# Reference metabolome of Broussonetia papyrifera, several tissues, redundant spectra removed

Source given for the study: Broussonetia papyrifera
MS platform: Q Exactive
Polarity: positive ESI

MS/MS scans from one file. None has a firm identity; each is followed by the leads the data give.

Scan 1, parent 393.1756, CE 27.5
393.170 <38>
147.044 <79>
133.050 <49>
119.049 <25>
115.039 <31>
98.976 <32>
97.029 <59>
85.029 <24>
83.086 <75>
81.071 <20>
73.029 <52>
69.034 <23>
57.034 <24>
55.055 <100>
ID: Small ions: 133.050 C5H9O4+, 115.039 C5H7O3+, 97.029 C5H5O2+, 85.029 C4H5O2+, 83.086 C6H11+, 81.071 C6H9+. No confident formula. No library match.

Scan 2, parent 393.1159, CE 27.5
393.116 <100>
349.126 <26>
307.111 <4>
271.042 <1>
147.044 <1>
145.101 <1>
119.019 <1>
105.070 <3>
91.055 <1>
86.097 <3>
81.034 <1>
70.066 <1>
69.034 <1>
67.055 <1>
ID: Precursor loses CO2 to 349.126. Small ions: 105.070 C8H9+, 86.097 C5H12N+. No confident formula. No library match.

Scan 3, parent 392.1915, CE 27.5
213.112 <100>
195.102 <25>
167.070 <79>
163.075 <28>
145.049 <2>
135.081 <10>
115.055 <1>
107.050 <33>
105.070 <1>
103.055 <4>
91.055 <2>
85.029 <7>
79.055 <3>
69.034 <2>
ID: Tentatively Dihydrosyringin, COc1cc(CCCO)cc(OC)c1OC1OC(CO)C(O)C(O)C1O or a related isomer (C17H26O9, [M+NH4]+). Likely class: Organooxygen compounds. Confidence 0.59.
Peaks: 85.029 C4H5O2+; 103.055 C8H7+; 107.050 C7H7O+; 135.081 C9H11O+; 163.075 C10H11O2+; 167.070 C9H11O3+; 195.102 C11H15O3+; 213.112 C11H17O4+
Possible structures for C17H26O9 [M+NH4]+ (probability): Dihydrosyringin, COc1cc(CCCO)cc(OC)c1OC1OC(CO)C(O)C(O)C1O (59%); none of these (41%)
